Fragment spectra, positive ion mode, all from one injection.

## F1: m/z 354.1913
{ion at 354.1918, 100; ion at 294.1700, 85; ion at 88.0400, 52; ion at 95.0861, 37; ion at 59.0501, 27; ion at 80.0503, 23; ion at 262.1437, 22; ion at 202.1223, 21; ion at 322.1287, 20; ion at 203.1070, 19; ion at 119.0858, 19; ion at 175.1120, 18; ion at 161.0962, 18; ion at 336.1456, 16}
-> Likely formula C18H27NO6 ([M+H]+, ion C18H28NO6+). Confidence 0.86. Retention time: 334 s.
Peak formulas, by exact mass: 59.0501 = C3H7O+ | 80.0503 = C5H6N+ | 88.0400 = C3H6NO2+ | 95.0861 = C7H11+ | 119.0858 = C9H11+ | 161.0962 = C11H13O+ | 175.1120 = C12H15O+ | 202.1223 = C13H16NO+ | 203.1070 = C13H15O2+ | 262.1437 = C15H20NO3+ | 294.1700 = C16H24NO4+ | 354.1918 = C18H28NO6+ (precursor)

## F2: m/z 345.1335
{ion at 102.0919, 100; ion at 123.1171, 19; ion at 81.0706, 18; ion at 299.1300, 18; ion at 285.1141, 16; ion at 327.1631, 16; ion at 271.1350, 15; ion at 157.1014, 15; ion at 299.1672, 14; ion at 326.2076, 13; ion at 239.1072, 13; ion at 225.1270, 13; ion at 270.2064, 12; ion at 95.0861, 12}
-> Tentative composition C19H21O6+. Confidence 0.84. Retention time: 334 s.
Peak formulas, by exact mass: 81.0706 = C6H9+ | 95.0861 = C7H11+ | 123.1171 = C9H15+ | 157.1014 = C12H13+ | 225.1270 = C16H17O+ | 239.1072 = C16H15O2+ | 271.1350 = C17H19O3+ | 285.1141 = C17H17O4+ | 299.1300 = C18H19O4+

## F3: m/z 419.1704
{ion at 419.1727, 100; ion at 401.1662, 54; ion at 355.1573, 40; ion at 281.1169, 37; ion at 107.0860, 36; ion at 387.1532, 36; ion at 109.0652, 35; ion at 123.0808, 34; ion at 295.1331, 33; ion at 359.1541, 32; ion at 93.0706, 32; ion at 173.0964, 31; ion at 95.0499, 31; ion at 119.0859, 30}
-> Likely formula C22H26O8 ([M+H]+, ion C22H27O8+). Confidence 0.71. Retention time: 335 s.
Peak formulas, by exact mass: 93.0706 = C7H9+ | 95.0499 = C6H7O+ | 107.0860 = C8H11+ | 109.0652 = C7H9O+ | 119.0859 = C9H11+ | 173.0964 = C12H13O+ | 281.1169 = C18H17O3+ | 295.1331 = C19H19O3+ | 355.1573 = C21H23O5+ | 419.1727 = C22H27O8+ (precursor)

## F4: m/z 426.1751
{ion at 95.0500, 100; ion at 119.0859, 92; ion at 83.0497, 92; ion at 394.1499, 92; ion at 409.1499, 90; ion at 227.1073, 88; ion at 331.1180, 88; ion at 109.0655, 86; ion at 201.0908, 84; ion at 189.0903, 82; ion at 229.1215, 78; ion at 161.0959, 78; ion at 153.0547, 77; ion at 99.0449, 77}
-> The ion is C20H28NO9+. This scan alone may not settle the call. Confidence 0.95. Retention time: 336 s.
Peak formulas, by exact mass: 83.0497 = C5H7O+ | 95.0500 = C6H7O+ | 99.0449 = C5H7O2+ | 109.0655 = C7H9O+ | 119.0859 = C9H11+ | 153.0547 = C8H9O3+ | 161.0959 = C11H13O+ | 201.0908 = C13H13O2+ | 227.1073 = C15H15O2+ | 331.1180 = C18H19O6+ | 394.1499 = C19H24NO8+ | 409.1499 = C20H25O9+

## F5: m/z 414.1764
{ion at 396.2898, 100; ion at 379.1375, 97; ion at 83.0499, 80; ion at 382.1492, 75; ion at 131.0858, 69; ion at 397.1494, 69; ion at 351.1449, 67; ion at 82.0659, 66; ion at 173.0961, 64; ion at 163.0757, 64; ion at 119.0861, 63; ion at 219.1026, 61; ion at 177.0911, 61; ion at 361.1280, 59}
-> The ion is C19H28NO9+. Confidence 1.00. Retention time: 337 s.
Peak formulas, by exact mass: 83.0499 = C5H7O+ | 119.0861 = C9H11+ | 131.0858 = C10H11+ | 163.0757 = C10H11O2+ | 173.0961 = C12H13O+ | 177.0911 = C11H13O2+ | 219.1026 = C13H15O3+ | 351.1449 = C18H23O7+ | 361.1280 = C19H21O7+ | 382.1492 = C18H24NO8+ | 397.1494 = C19H25O9+

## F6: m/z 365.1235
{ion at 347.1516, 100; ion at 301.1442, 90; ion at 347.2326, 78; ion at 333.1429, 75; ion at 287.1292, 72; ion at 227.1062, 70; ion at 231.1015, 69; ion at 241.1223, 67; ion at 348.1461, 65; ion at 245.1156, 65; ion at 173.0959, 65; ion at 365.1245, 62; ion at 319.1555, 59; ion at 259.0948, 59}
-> Likely calcium adduct ion: CaC16H25N2O3S+. Confidence 0.61. Retention time: 339 s.

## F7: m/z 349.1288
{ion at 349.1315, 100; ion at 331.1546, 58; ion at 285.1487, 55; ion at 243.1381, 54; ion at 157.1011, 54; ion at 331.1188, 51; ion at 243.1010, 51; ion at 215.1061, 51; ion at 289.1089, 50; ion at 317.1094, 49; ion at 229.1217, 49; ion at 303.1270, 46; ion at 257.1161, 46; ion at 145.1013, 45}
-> Tentative composition C18H21O7+. Confidence 0.75. Retention time: 341 s.
Peak formulas, by exact mass: 145.1013 = C11H13+ | 157.1011 = C12H13+ | 243.1381 = C16H19O2+ | 289.1089 = C16H17O5+ | 331.1188 = C18H19O6+ | 349.1315 = C18H21O7+ (precursor)

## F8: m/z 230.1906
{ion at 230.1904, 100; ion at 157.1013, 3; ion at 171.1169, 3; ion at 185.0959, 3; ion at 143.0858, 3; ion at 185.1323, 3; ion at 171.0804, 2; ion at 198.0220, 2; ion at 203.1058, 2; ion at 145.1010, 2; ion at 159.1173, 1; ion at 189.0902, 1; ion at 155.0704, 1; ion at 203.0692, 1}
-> Tentative composition C16H24N+. Retention time: 341 s.

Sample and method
Listed for the study as a whole: Synechococcus, environmental samples
Instrument: Q Exactive
Method: Pos mode, MS2
Material: marine DOM
Project: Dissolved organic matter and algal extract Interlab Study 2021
